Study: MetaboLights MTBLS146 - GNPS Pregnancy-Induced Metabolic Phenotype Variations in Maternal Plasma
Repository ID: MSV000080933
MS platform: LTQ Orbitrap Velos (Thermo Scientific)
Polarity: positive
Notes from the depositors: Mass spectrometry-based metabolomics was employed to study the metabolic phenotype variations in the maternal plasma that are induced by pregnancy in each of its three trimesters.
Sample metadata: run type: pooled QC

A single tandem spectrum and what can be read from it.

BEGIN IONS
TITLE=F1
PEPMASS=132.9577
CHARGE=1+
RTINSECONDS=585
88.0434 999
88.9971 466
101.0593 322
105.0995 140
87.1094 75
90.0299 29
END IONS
Reads as inorganic or metal-containing ion. This scan alone may not settle the call.
